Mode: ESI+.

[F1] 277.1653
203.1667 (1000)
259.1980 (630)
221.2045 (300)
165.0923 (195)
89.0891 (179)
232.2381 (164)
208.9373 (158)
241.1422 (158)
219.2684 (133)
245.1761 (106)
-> Unassigned. It comes off at 2.7 min.

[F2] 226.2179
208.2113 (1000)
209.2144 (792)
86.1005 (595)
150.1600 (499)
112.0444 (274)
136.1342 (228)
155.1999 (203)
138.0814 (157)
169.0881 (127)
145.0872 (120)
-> Ion formula probably C14H28NO+. This ion alone may not settle the call. Some main peaks are unassigned, so the spectrum may be mixed. It comes off at 3.2 min.

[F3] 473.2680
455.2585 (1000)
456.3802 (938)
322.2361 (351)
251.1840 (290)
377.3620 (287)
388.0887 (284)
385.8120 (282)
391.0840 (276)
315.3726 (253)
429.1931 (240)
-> Losses from the precursor: H2O to 455.2585. It comes off at 3.2 min.

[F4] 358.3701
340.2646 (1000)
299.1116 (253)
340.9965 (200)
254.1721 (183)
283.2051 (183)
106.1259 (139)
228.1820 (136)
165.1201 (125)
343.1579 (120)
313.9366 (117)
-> Ion formula probably C22H48NO2+. Some main peaks are unassigned, so the spectrum may be mixed. It comes off at 5.3 min.

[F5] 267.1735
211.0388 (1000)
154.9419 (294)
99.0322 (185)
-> Ion formula probably C12H28O4P+. This scan alone may not settle the call. Some main peaks are unassigned, so the spectrum may be mixed. It comes off at 6.0 min.

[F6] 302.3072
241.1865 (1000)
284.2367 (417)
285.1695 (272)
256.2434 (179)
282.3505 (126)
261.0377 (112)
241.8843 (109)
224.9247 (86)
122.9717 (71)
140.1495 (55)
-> Ion formula probably C18H40NO2+. Some main peaks are unassigned, so the spectrum may be mixed. It comes off at 6.5 min.

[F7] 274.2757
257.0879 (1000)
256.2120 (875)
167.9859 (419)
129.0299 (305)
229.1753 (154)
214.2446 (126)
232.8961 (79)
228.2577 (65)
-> Ion formula probably C16H36NO2+. Some main peaks are unassigned, so the spectrum may be mixed. It comes off at 6.6 min.

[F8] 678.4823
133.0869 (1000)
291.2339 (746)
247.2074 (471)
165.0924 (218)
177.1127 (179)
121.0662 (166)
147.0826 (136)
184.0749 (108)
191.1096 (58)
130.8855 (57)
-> Tentatively CCCCCCCCCc1ccc(OCCOCCOCCOCCOCCOCCOCCOCCOCCOCCO)cc1 or a related isomer (C35H64O11, [M+NH4]+). Confidence 0.52. It comes off at 7.5 min.
Structure candidates for C35H64O11 [M+NH4]+, most likely first: CCCCCCCCCc1ccc(OCCOCCOCCOCCOCCOCCOCCOCCOCCOCCO)cc1, p=0.34; CC(C)CC(C)CC(C)c1ccc(OCCOCCOCCOCCOCCOCCOCCOCCOCCOCCO)cc1, p=0.06; CCC(C)CCC(CC)c1ccc(OCCOCCOCCOCCOCCOCCOCCOCCOCCOCCO)cc1, p=0.06; CCCCCCC(C)(C)c1ccc(OCCOCCOCCOCCOCCOCCOCCOCCOCCOCCO)cc1, p=0.04; CC(C)CCCCCCc1ccc(OCCOCCOCCOCCOCCOCCOCCOCCOCCOCCO)cc1, p=0.03; something else, p=0.47

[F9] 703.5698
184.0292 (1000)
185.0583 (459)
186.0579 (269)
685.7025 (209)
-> Ion formula probably C47H75O4+. This scan alone may not settle the call. It comes off at 16.5 min.

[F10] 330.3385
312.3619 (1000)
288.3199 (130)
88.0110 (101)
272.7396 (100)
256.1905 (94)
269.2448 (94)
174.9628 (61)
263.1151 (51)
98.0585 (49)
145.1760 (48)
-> Ion formula probably C20H44NO2+. Some main peaks are unassigned, so the spectrum may be mixed. It comes off at 20.3 min.

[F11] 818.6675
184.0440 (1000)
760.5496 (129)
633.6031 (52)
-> Ion formula probably C46H93NO8P+. This scan alone may not settle the call. Confidence 0.79. It comes off at 24.3 min.

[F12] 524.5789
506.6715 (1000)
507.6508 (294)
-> Ion formula probably C35H74NO+. This scan alone may not settle the call. It comes off at 24.5 min.

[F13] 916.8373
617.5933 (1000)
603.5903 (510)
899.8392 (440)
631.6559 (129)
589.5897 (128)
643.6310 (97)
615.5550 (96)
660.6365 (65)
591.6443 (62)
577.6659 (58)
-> Ion formula C58H110NO6+; adduct and structure open. It comes off at 28.5 min.

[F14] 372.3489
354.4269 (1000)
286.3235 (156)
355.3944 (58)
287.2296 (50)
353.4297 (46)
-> Ion formula probably C22H46NO3+. This ion alone may not settle the call. Some main peaks are unassigned, so the spectrum may be mixed. It comes off at 30.4 min.

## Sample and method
Sample origin: Homo sapiens
Mass spectrometer: LTQ Orbitrap Velos
Preparation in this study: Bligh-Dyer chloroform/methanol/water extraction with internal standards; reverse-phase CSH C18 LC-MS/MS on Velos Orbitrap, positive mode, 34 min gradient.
Strain: HEK293T
Treatment: viral protein NSP2 plasmid
Time: 48 h
Material: cells
Title: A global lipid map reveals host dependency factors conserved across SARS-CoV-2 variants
